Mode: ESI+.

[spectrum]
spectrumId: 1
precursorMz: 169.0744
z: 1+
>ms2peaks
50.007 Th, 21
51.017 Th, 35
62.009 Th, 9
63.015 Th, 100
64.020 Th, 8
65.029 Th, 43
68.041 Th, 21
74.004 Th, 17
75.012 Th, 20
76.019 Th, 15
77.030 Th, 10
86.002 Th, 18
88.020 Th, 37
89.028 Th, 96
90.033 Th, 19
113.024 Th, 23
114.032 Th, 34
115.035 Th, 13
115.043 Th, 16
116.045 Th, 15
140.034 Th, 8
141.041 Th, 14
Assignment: Composition C11H9N2+; not identified further. A better scan would help confirm this. Some main peaks are unassigned, so the spectrum may be mixed. RT = 1.1 min

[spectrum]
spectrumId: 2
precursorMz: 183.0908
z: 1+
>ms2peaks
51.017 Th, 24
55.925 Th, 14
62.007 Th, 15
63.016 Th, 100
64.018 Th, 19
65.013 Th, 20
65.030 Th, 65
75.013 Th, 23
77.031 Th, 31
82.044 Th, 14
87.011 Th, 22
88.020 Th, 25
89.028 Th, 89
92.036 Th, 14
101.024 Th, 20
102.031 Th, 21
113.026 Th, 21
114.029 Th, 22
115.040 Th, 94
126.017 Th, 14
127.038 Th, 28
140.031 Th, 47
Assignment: Best ion formula, uncertain: C12H11N2+. A better scan would help confirm this. Some main peaks are unassigned, so the spectrum may be mixed. RT = 1.2 min

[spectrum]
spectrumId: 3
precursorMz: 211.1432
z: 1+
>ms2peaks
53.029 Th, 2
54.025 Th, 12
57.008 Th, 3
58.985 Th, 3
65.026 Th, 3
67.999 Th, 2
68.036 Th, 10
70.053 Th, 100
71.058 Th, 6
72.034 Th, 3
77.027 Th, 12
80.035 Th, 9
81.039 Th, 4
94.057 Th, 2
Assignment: Best ion formula, uncertain: C11H19N2O2+. A better scan would help confirm this. Estimated probability 0.78. RT = 1.2 min

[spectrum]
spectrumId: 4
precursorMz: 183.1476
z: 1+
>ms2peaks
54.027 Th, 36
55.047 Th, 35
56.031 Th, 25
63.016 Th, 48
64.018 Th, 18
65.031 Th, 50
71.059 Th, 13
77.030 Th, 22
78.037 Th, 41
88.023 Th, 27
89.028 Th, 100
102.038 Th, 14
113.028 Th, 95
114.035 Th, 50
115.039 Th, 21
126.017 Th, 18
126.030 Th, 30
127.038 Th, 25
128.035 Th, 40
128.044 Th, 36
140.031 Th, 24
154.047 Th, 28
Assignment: Best ion formula, uncertain: C10H19N2O+. A better scan would help confirm this. Some main peaks are unassigned, so the spectrum may be mixed. RT = 1.2 min

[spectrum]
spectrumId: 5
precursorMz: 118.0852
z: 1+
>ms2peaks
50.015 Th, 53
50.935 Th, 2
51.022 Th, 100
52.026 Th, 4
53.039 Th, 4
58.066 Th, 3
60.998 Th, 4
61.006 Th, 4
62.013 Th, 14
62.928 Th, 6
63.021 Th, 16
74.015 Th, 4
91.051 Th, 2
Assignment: Best ion formula, uncertain: C5H12NO2+. Class: Carboxylic acids and derivatives. Estimated probability 0.67. RT = 1.2 min.
Peak assignments: 51.022: C4H3+ (loss of CH9NO2); 53.039: C4H5+ (loss of CH7NO2)

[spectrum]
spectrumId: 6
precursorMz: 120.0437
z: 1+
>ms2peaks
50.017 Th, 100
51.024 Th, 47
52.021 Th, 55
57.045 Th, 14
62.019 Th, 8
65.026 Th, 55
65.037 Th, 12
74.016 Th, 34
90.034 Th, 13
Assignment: Likely formula C7H5NO ([M+H]+, ion C7H6NO+). Some main peaks are unassigned, so the spectrum may be mixed. RT = 1.3 min

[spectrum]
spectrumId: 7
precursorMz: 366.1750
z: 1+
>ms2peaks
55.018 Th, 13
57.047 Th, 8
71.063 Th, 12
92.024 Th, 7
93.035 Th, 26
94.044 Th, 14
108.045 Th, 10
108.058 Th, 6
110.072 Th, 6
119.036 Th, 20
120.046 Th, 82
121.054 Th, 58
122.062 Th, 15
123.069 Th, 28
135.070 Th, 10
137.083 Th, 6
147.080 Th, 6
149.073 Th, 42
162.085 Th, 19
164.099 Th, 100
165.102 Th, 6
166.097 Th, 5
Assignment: Best ion formula, uncertain: C16H24N5O5+. A better scan would help confirm this. Some main peaks are unassigned, so the spectrum may be mixed. RT = 1.3 min

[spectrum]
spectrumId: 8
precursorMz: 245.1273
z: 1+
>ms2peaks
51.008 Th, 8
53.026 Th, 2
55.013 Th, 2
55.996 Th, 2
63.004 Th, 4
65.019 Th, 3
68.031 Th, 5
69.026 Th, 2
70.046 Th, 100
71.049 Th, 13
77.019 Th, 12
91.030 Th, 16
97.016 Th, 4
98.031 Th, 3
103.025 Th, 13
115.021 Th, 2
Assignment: Best ion formula, uncertain: C14H17N2O2+. A better scan would help confirm this. Some main peaks are unassigned, so the spectrum may be mixed. RT = 1.3 min

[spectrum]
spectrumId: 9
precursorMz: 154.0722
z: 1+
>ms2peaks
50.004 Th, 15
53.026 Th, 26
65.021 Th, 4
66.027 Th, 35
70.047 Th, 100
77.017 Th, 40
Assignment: Best ion formula, uncertain: C5H8N5O+. This ion alone may not settle the call. Some main peaks are unassigned, so the spectrum may be mixed. RT = 1.3 min

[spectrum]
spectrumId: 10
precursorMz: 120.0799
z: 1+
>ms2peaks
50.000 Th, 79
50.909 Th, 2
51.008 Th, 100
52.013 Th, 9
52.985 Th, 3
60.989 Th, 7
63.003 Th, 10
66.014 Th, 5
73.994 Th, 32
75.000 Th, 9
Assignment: Composition C8H10N+; not identified further. A better scan would help confirm this. Some main peaks are unassigned, so the spectrum may be mixed. RT = 1.3 min

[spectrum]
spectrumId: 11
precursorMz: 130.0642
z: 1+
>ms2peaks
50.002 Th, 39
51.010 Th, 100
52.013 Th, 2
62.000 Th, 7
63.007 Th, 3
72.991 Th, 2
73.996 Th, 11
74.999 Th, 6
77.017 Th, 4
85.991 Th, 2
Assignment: Likely Quinoline, c1ccc2ncccc2c1 (C9H7N, [M+H]+). Estimated probability 0.74. RT = 1.3 min.
Peak assignments: 50.002: C3N+ (loss of C6H8)
Candidates for C9H7N [M+H]+, with the chance of each: 0.74 Quinoline, c1ccc2ncccc2c1; 0.06 Isoquinoline, c1ccc2cnccc2c1; 0.20 other

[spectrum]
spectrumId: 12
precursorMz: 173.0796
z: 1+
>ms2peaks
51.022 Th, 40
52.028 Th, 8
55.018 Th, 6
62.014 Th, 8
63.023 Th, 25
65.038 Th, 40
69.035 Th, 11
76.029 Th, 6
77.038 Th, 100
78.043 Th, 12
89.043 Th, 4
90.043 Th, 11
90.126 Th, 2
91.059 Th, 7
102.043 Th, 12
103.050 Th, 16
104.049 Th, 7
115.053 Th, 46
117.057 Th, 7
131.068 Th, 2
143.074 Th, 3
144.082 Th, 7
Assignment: Likely formula C8H12O4 ([M+H]+, ion C8H13O4+). A better scan would help confirm this. Estimated probability 0.83. RT = 1.4 min.
Peak assignments: 51.022: C4H3+ (loss of C4H10O4); 55.018: C3H3O+ (loss of C5H10O3); 63.023: C5H3+ (loss of C3H10O4); 65.038: C5H5+ (loss of C3H8O4); 77.038: C6H5+ (loss of C2H8O4)
Candidates for C8H12O4 [M+H]+, with the chance of each: 0.21 1,4-Cyclohexanedicarboxylic acid, O=C(O)C1CCC(C(=O)O)CC1; 0.04 O=C1CC2C(CC(O)C2CO)O1; 0.03 O=C1CC2C(O)CC(O)C2CO1; 0.72 other

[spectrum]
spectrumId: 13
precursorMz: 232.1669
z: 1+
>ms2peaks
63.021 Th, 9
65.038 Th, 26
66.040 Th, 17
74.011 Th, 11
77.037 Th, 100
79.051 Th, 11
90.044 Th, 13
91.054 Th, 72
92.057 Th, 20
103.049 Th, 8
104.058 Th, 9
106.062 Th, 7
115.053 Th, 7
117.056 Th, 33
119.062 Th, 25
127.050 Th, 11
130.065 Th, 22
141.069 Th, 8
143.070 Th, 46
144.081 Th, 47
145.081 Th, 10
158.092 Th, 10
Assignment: Candidate ion formulas, none certain: C15H22NO+ 0.30. Low-mass fragments fit 130.065 C9H8N+. RT = 1.4 min

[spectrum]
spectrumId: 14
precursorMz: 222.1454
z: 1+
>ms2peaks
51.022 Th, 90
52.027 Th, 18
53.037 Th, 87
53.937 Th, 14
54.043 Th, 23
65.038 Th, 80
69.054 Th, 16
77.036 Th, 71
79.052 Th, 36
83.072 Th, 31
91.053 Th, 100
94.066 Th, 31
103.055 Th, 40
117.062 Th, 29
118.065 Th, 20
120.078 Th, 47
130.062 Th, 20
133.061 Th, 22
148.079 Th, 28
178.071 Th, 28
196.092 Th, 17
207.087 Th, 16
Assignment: No confident match or formula. RT = 1.4 min

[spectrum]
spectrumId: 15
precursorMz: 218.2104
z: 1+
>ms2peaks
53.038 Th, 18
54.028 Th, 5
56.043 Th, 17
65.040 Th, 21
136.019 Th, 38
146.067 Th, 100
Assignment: Best ion formula, uncertain: C12H28NO2+. Some main peaks are unassigned, so the spectrum may be mixed. RT = 1.4 min

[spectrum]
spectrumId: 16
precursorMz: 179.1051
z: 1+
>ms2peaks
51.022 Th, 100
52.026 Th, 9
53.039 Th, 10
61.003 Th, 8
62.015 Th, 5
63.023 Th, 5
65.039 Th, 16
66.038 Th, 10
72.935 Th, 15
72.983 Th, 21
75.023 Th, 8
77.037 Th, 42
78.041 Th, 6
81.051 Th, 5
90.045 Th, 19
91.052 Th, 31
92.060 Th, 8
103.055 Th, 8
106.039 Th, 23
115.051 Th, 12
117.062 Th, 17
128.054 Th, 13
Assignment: Composition C11H15O2+; not identified further. A better scan would help confirm this. Some main peaks are unassigned, so the spectrum may be mixed. RT = 1.4 min

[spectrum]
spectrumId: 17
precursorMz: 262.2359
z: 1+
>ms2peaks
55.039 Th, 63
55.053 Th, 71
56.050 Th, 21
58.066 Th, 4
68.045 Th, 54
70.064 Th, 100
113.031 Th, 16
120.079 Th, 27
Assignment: Likely formula C14H31NO3 ([M+H]+, ion C14H32NO3+). Estimated probability 0.86. RT = 1.4 min.
Peak assignments: 55.053: C4H7+; 56.050: C3H6N+; 58.066: C3H8N+; 70.064: C4H8N+ (loss of C10H24O3)

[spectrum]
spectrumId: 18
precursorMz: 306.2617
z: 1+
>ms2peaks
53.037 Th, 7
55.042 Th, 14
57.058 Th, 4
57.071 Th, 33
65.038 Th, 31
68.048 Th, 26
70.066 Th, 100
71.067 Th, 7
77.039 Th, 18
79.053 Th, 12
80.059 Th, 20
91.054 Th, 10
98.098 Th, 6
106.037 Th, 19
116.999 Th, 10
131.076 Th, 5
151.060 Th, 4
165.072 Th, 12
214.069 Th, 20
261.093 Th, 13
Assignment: Composition C16H36NO4+; not identified further. A better scan would help confirm this. Estimated probability 0.97. RT = 1.5 min.
Peak assignments: 57.071: C4H9+; 65.038: C5H5+; 68.048: C4H6N+; 70.066: C4H8N+; 77.039: C6H5+; 79.053: C6H7+; 91.054: C7H7+

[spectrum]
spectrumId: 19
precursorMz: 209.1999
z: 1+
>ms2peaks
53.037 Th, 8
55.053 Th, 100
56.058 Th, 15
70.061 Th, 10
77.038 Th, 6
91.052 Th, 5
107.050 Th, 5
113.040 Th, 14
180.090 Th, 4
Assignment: Composition C13H25N2+; not identified further. A better scan would help confirm this. Estimated probability 0.97. RT = 1.6 min.
Peak assignments: 53.037: C4H5+ (loss of C9H20N2); 55.053: C4H7+ (loss of C9H18N2); 77.038: C6H5+ (loss of C7H20N2)

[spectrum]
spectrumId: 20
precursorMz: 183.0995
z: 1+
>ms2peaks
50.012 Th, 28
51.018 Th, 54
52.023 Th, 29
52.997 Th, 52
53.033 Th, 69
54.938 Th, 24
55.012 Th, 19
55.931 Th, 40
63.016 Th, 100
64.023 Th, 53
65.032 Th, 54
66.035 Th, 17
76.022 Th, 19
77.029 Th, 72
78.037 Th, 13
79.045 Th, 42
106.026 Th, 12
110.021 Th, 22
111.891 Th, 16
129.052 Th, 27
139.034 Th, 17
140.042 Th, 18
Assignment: Composition C10H15O3+; not identified further. A better scan would help confirm this. Some main peaks are unassigned, so the spectrum may be mixed. RT = 1.6 min

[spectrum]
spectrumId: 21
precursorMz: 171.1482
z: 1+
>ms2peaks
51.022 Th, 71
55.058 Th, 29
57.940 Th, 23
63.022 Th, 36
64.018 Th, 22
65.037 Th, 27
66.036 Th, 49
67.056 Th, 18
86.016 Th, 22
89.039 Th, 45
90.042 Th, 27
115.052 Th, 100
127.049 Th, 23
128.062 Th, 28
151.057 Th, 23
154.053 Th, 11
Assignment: Best ion formula, uncertain: C9H19N2O+. A better scan would help confirm this. Some main peaks are unassigned, so the spectrum may be mixed. RT = 1.6 min

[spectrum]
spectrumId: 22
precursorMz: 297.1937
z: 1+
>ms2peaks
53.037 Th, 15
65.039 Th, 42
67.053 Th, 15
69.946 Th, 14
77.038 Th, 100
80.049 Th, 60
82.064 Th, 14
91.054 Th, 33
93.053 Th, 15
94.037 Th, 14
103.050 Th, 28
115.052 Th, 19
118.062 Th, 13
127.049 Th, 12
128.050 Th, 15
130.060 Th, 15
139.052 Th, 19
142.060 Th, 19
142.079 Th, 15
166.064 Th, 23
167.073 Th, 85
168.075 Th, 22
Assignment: Likely formula C19H24N2O ([M+H]+, ion C19H25N2O+). Estimated probability 0.90. RT = 1.7 min.
Peak assignments: 53.037: C4H5+; 65.039: C5H5+; 67.053: C5H7+; 77.038: C6H5+; 80.049: C5H6N+; 82.064: C5H8N+; 91.054: C7H7+; 128.050: C9H6N+ (loss of C10H19NO); 166.064: C12H8N+ (loss of C7H17NO)

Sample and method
Species: Antarctic bacteria
Acquired on: Agilent QTOF
Sample: medium: CGA
Dataset: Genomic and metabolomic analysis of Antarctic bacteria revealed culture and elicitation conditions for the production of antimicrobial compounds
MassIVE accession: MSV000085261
